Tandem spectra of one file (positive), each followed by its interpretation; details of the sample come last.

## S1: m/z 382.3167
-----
[58.066,3.6]
[59.050,12.0] = C3H7O+
[87.044,5.2] = C4H7O2+
[91.888,2.4]
[103.075,100.0] = C5H11O2+
[119.071,2.4]
[175.134,2.8]
[244.928,2.2]
[382.317,42.6] = precursor
-----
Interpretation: Best ion formula, uncertain: C19H44NO6+. Retention 10.3 min.
Structure candidates for C19H40O6 [M+NH4]+, most likely first: 0.40 CCCCCCCCOCCOCCOCCOCCOCCOC; 0.60 other

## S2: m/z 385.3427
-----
[62.061,100.0] = C2H8NO+
[67.055,5.3] = C5H7+
[93.070,5.4] = C7H9+
[95.086,8.3] = C7H11+
[107.085,5.7] = C8H11+
[109.101,6.9] = C8H13+
[121.101,6.7] = C9H13+
[177.164,5.4] = C13H21+
[261.222,11.7]
[304.267,4.8]
[322.275,49.9] = C20H36NO2+ (C2H9NO lost)
[339.211,5.9]
[357.223,6.0]
[367.205,4.9]
-----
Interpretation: Best ion formula, uncertain: C22H45N2O3+. Another ion of the same compound would help confirm this. Retention 10.3 min.

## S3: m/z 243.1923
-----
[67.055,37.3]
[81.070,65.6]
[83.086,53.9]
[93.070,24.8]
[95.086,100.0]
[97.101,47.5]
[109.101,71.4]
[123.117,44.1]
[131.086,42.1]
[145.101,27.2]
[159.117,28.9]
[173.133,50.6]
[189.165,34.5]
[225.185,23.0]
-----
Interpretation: No formula scored well. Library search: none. Retention 10.3 min.

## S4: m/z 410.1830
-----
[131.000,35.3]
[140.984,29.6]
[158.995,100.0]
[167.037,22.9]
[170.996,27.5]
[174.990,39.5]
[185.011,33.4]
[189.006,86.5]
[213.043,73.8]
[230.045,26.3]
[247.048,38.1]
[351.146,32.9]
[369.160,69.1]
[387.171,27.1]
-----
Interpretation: Reads as metal adduct ion. Retention 10.4 min.

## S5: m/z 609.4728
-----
[67.055,39.0] = C5H7+
[69.070,17.8] = C5H9+
[81.070,64.2] = C6H9+
[93.070,20.4] = C7H9+
[95.086,58.1] = C7H11+
[107.086,21.3] = C8H11+
[109.102,33.7] = C8H13+
[121.101,21.6] = C9H13+
[123.117,16.6] = C9H15+
[135.117,21.1] = C10H15+
[149.133,22.0] = C11H17+
[195.138,21.2] = C12H19O2+
[277.217,29.3] = C18H29O2+
[279.232,100.0] = C18H31O2+
-----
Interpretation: Best ion formula, uncertain: C36H65O7+. Another ion of the same compound would help confirm this. Retention 10.4 min.

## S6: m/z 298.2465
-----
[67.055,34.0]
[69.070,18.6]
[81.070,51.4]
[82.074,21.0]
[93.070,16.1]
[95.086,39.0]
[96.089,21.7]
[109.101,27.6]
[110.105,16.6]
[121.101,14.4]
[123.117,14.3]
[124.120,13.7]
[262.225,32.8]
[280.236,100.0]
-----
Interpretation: Composition C18H33O3+; not identified further. What was isolated is the M+1 isotope of that ion. Retention 10.5 min.

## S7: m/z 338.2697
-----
[57.071,21.6] = C4H9+
[62.061,79.9] = C2H8NO+
[69.070,22.1] = C5H9+
[71.086,31.6] = C5H11+
[81.070,25.4] = C6H9+
[83.086,25.3] = C6H11+
[95.085,17.1] = C7H11+
[97.101,29.8] = C7H13+
[99.081,21.2] = C6H11O+
[121.101,18.6] = C9H13+
[135.117,24.6] = C10H15+
[222.186,22.4] = C14H24NO+ (C6H12O2 lost)
[240.196,25.1] = C14H26NO2+ (C6H10O lost)
[320.259,100.0] = C20H34NO2+ (H2O lost)
-----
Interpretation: Tentatively the lipid NAE 18:3;O (C20H35NO3, [M+H]+). Retention 10.5 min.

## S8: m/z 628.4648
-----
[57.034,100.0] = C3H5O+
[59.050,27.4] = C3H7O+
[63.058,2.3]
[81.070,5.3] = C6H9+
[87.044,2.7]
[89.060,4.3] = C4H9O2+
[97.065,3.3]
[99.081,15.3] = C6H11O+
[101.096,5.0] = C6H13O+
[115.076,17.7] = C6H11O2+
[126.961,2.3]
[157.123,44.1] = C9H17O2+
[182.960,2.3]
[215.164,5.3] = C12H23O3+
-----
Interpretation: Likely formula C31H62O11 ([M+NH4]+, ion C31H66NO11+). Retention 10.5 min.

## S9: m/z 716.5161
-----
[57.034,100.0] = C3H5O+
[59.050,21.0] = C3H7O+
[81.070,7.7] = C6H9+
[87.039,3.6]
[89.060,8.3] = C4H9O2+
[97.065,4.3] = C6H9O+
[99.081,13.4] = C6H11O+
[101.060,3.6]
[101.097,5.6] = C6H13O+
[115.075,16.2] = C6H11O2+
[117.091,7.4] = C6H13O2+
[133.086,4.3] = C6H13O3+
[157.123,47.2] = C9H17O2+
[215.165,5.5] = C12H23O3+
-----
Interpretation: Best ion formula, uncertain: C35H74NO13+. Retention 10.5 min.

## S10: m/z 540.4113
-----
[57.034,100.0] = C3H5O+
[59.050,31.1] = C3H7O+
[81.070,6.8] = C6H9+
[97.065,3.2]
[99.081,18.5] = C6H11O+
[101.096,5.7] = C6H13O+
[115.076,18.3] = C6H11O2+
[117.091,7.3] = C6H13O2+
[157.123,50.6] = C9H17O2+
[175.133,3.6]
[215.164,4.8] = C12H23O3+
[233.176,2.4]
-----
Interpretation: Likely formula C27H54O9 ([M+NH4]+, ion C27H58NO9+). Likely class: Organooxygen compounds. Retention 10.6 min.
Structure candidates for C27H54O9 [M+NH4]+, most likely first: 0.19 C=CCOCC(C)OCC(C)OCC(C)OCC(C)OCC(C)OCC(C)OCC(C)OCC(C)O (in silico); 0.03 C=CCOC(C)COC(C)COC(C)COC(C)COC(C)COC(C)COC(C)COC(C)CO (in silico); 0.78 other

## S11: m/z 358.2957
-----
[67.055,23.4] = C5H7+
[74.097,73.8] = C4H12N+
[81.070,27.5] = C6H9+
[88.076,39.1] = C4H10NO+
[91.889,40.3]
[95.085,27.1] = C7H11+
[106.086,30.8] = C4H12NO2+
[107.086,25.1] = C8H11+
[121.102,24.4] = C9H13+
[241.036,24.8]
[295.227,100.0] = C18H31O3+ (C2H9NO lost)
[318.835,23.6]
[339.268,24.7]
[340.361,29.0]
-----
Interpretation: Best ion formula, uncertain: C20H40NO4+. Retention 10.6 min.

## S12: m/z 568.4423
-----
[57.034,100.0] = C3H5O+
[59.050,31.8] = C3H7O+
[81.070,5.5] = C6H9+
[97.065,2.7]
[99.081,18.0] = C6H11O+
[101.096,6.6] = C6H13O+
[115.076,16.8] = C6H11O2+
[117.091,9.6] = C6H13O2+
[157.123,43.4] = C9H17O2+
[175.132,3.8]
[215.165,3.6]
[232.826,2.2]
[369.744,2.4]
-----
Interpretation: Likely formula C29H58O9 ([M+NH4]+, ion C29H62NO9+). Likely class: Organooxygen compounds. Retention 10.6 min.

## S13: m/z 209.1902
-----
[69.070,45.0] = C5H9+ (C9H16O lost)
[81.070,22.2] = C6H9+ (C8H16O lost)
[83.086,22.3] = C6H11+ (C8H14O lost)
[93.070,15.5] = C7H9+ (C7H16O lost)
[95.086,34.0] = C7H11+ (C7H14O lost)
[97.101,16.8] = C7H13+ (C7H12O lost)
[107.086,17.7] = C8H11+ (C6H14O lost)
[109.101,29.8] = C8H13+ (C6H12O lost)
[117.960,100.0]
[121.101,30.4] = C9H13+ (C5H12O lost)
[135.117,37.8] = C10H15+ (C4H10O lost)
[135.970,17.9]
[191.180,59.9] = C14H23+ (H2O lost)
[209.190,59.7] = precursor
-----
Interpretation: Composition C14H25O+; not identified further. Retention 10.7 min.

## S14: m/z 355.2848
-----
[67.055,54.2] = C5H7+
[69.070,28.1] = C5H9+
[81.070,100.0] = C6H9+
[83.086,33.8] = C6H11+
[93.070,28.0] = C7H9+
[95.086,87.4] = C7H11+
[109.101,59.4] = C8H13+
[121.101,39.8] = C9H13+
[123.117,39.0] = C9H15+
[135.117,29.8] = C10H15+
[161.133,27.5] = C12H17+ (C9H22O4 lost)
[245.227,83.3] = C18H29+ (C3H10O4 lost)
[263.237,87.6] = C18H31O+ (C3H8O3 lost)
[337.274,50.0] = C21H37O3+ (H2O lost)
-----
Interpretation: Likely formula C21H38O4 ([M+H]+, ion C21H39O4+). Retention 10.7 min.

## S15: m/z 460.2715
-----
[101.042,6.2]
[107.086,7.4] = C8H11+
[113.060,15.3] = C6H9O2+
[119.086,62.8] = C9H11+
[131.071,6.8] = C6H11O3+
[133.065,100.0] = C9H9O+
[135.081,18.4] = C9H11O+
[147.117,4.7] = C11H15+
[155.010,5.6]
[167.943,4.7]
[263.128,10.1] = C15H19O4+ (C11H19NO2 lost)
[281.139,19.6] = C15H21O5+ (C11H17NO lost)
[291.769,5.0]
[301.730,4.8]
-----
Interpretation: Best ion formula, uncertain: C26H38NO6+. Retention 10.7 min.

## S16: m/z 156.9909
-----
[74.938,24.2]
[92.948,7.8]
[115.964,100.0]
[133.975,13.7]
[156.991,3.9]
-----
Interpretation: Reads as inorganic or metal-containing ion. Retention 10.7 min.

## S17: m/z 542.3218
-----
[86.097,14.7] = C5H12N+
[104.107,100.0] = C5H14NO+
[146.982,14.7] = C2H5NaO4P+
[337.274,3.7]
[483.249,23.2] = C23H41NaO7P+ (C3H9N lost)
[542.322,6.9] = precursor
-----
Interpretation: Likely formula C26H50NO7P ([M+Na]+, ion C26H50NNaO7P+). Likely class: Glycerophospholipids. Retention 10.8 min.

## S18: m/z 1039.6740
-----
[60.081,4.3] = C3H10N+
[86.096,13.3] = C5H12N+
[91.887,3.6]
[104.107,95.4] = C5H14NO+
[116.910,2.5]
[125.000,4.9] = C2H6O4P+
[184.074,100.0] = C5H15NO4P+
[502.332,4.3] = C33H44NO3+
[520.339,21.1]
[873.287,3.6]
-----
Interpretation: Best ion formula, uncertain: C52H101N2O14P2+. Likely class: Glycerophospholipids. Retention 10.8 min.

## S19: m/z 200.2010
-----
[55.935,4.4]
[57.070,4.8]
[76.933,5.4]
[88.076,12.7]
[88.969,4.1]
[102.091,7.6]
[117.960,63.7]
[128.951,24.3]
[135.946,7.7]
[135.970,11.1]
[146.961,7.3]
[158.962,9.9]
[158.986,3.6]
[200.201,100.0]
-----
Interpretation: Composition C12H26NO+; not identified further. Retention 10.8 min.

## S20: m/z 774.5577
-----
[57.034,100.0] = C3H5O+
[59.050,32.6] = C3H7O+
[81.070,5.3] = C6H9+
[89.060,8.4] = C4H9O2+
[99.081,20.3] = C6H11O+
[101.096,4.8] = C6H13O+
[115.076,16.6] = C6H11O2+
[117.092,4.9] = C6H13O2+
[157.123,39.2] = C9H17O2+
[245.088,4.8]
[432.670,5.1]
[442.663,5.3]
[510.540,5.2]
[604.433,4.7]
-----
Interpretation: Best ion formula, uncertain: C38H80NO14+. Retention 10.8 min.
Structure candidates for C38H76O14 [M+NH4]+, most likely first: 0.10 C=CCOC(C)COC(C)COC(C)COC(C)COC(C)COC(C)COC(C)COC(C)COC(C)COCCOCCOCCOCCO (in silico); 0.04 C=CCOCC(C)OCC(C)OCC(C)OCC(C)OCC(C)OCC(C)OCC(C)OCC(C)OCC(C)OCCOCCOCCOCCO (in silico); 0.86 other

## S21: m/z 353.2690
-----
[67.055,33.5] = C5H7+
[81.070,51.8] = C6H9+
[93.070,25.6] = C7H9+
[95.086,42.6] = C7H11+
[107.086,24.4] = C8H11+
[109.101,28.9] = C8H13+
[121.101,33.0] = C9H13+
[123.117,18.1] = C9H15+
[135.117,34.0] = C10H15+
[149.133,24.5] = C11H17+
[173.133,19.6] = C13H17+ (C8H20O4 lost)
[243.211,32.6] = C18H27+ (C3H10O4 lost)
[261.222,100.0] = C18H29O+ (C3H8O3 lost)
[353.269,21.4] = precursor
-----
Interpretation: Tentatively the lipid MG 18:3 (C21H36O4, [M+H]+). Retention 10.8 min.

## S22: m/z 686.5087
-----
[57.034,100.0] = C3H5O+
[59.050,22.5] = C3H7O+
[81.070,5.1] = C6H9+
[91.888,4.3]
[97.065,3.6]
[99.081,14.9] = C6H11O+
[101.097,3.6]
[115.075,13.3] = C6H11O2+
[117.092,4.6] = C6H13O2+
[157.123,53.4] = C9H17O2+
[179.936,2.9]
[215.165,3.7]
[594.429,2.6]
-----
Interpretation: Likely formula C34H68O12 ([M+NH4]+, ion C34H72NO12+). Retention 10.8 min.

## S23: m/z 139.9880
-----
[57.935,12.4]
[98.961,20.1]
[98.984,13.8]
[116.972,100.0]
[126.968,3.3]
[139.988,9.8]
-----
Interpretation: Reads as inorganic or metal-containing ion. Retention 10.8 min.

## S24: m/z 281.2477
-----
[57.070,60.7] = C4H9+
[67.055,19.4] = C5H7+
[81.070,44.2] = C6H9+
[93.070,20.7] = C7H9+ (C11H24O2 lost)
[95.086,43.0] = C7H11+ (C11H22O2 lost)
[99.044,41.3] = C5H7O2+ (C13H26 lost)
[107.086,23.5] = C8H11+ (C10H22O2 lost)
[109.101,34.1] = C8H13+ (C10H20O2 lost)
[121.101,41.6] = C9H13+ (C9H20O2 lost)
[127.112,22.5] = C8H15O+ (C10H18O lost)
[133.065,100.0]
[133.101,17.0] = C10H13+ (C8H20O2 lost)
[245.227,31.4] = C18H29+ (2 H2O lost)
[281.247,28.9] = precursor
-----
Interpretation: Composition C18H33O2+; not identified further. Retention 10.8 min.

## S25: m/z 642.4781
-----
[57.034,100.0] = C3H5O+
[59.050,28.0] = C3H7O+
[69.070,2.9]
[81.070,6.2] = C6H9+
[97.065,4.4] = C6H9O+
[99.081,14.5] = C6H11O+
[101.096,5.8] = C6H13O+
[115.076,16.8] = C6H11O2+
[117.091,3.8]
[122.060,3.9]
[157.123,38.9] = C9H17O2+
[188.092,4.0] = C8H14NO4+
[215.165,4.0]
[339.290,11.1] = C21H39O3+
-----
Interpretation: Likely formula C32H64O11 ([M+NH4]+, ion C32H68NO11+). Likely class: Organooxygen compounds. Retention 10.9 min.
Structure candidates for C32H64O11 [M+NH4]+, most likely first: 0.23 C=COC(C)COC(C)COC(C)COC(C)COC(C)COC(C)COC(C)COC(C)COC(C)COC(C)CO; 0.05 C=CCOC(C)COC(C)COC(C)COC(C)COC(C)COC(C)COC(C)COC(C)COC(C)COCCO (in silico); 0.04 C=COCC(C)OCC(C)OCC(C)OCC(C)OCC(C)OCC(C)OCC(C)OCC(C)OCC(C)OCC(C)O (in silico); 0.68 other

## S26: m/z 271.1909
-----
[57.070,100.0] = C4H9+
[67.055,12.2] = C5H7+
[69.070,5.7] = C5H9+
[71.050,61.1] = C4H7O+
[71.086,7.1] = C5H11+
[81.070,8.2] = C6H9+ (C9H18O4 lost)
[83.086,6.2] = C6H11+ (C9H16O4 lost)
[95.086,16.2] = C7H11+ (C8H16O4 lost)
[97.101,4.6] = C7H13+ (C8H14O4 lost)
[99.081,5.3] = C6H11O+ (C9H16O3 lost)
[109.101,24.2] = C8H13+ (C7H14O4 lost)
[127.112,45.3] = C8H15O+ (C7H12O3 lost)
[217.196,5.7]
[271.191,52.7] = precursor
-----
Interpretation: Best ion formula, uncertain: C15H27O4+. Retention 10.9 min.

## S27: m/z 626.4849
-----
[57.034,100.0] = C3H5O+
[59.050,31.5] = C3H7O+
[81.070,11.3] = C6H9+
[89.060,4.9] = C4H9O2+
[91.890,5.1]
[99.081,23.4] = C6H11O+
[101.096,5.9] = C6H13O+
[115.076,15.2] = C6H11O2+
[117.091,9.2] = C6H13O2+
[157.122,51.0] = C9H17O2+
[215.165,6.7] = C12H23O3+
[366.309,5.7]
[393.880,5.1]
[536.836,4.8]
-----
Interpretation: Best ion formula, uncertain: C32H68NO10+. Likely class: Organooxygen compounds. Retention 10.9 min.
Structure candidates for C32H64O10 [M+NH4]+, most likely first: 0.08 C=CCOC(C)COC(C)COC(C)COC(C)COC(C)COC(C)COC(C)COC(C)COC(C)COCC (in silico); 0.04 C=CCOCC(C)OCC(C)OCC(C)OCC(C)OCC(C)OCC(C)OCC(C)OCC(C)OCC(C)OCC (in silico); 0.88 other

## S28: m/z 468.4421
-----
[52.049,4.4]
[57.070,4.7] = C4H9+
[62.061,20.0] = C2H8NO+
[81.070,6.0] = C6H9+
[83.086,2.7]
[84.081,4.8] = C5H10N+
[85.065,8.9] = C5H9O+
[102.091,23.4] = C5H12NO+
[123.117,4.1] = C9H15+
[128.107,2.2]
[311.295,57.9] = C20H39O2+ (C9H19NO lost)
[328.322,11.6] = C20H42NO2+ (C9H16O lost)
[368.353,85.2] = C23H46NO2+ (C6H12O lost)
[468.442,100.0] = precursor
-----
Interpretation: Likely CCCCCCCCCCCCCCCCCC(=O)OCCN1C(C)(C)CC(O)CC1(C)C or a close isomer (C29H57NO3, [M+H]+). Likely class: Fatty Acyls. Retention 10.9 min.
Structure candidates for C29H57NO3 [M+H]+, most likely first: 0.72 CCCCCCCCCCCCCCCCCC(=O)OCCN1C(C)(C)CC(O)CC1(C)C; 0.28 other

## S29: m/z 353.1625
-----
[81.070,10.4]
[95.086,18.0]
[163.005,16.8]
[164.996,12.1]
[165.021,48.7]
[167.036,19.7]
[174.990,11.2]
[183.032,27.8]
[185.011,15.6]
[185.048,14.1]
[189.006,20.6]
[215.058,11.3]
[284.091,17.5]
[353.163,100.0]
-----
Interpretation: Reads as metal adduct ion. Retention 11.0 min.

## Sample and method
Acquired on: Q Exactive
Study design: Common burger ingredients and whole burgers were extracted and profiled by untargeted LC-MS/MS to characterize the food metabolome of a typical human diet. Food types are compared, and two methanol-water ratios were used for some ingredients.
This injection: extract: methanol-water 1:1; method: reverse phase C18, positive ESI, Q Exactive; material: Burger
Dataset: Burger ingredients common human diet
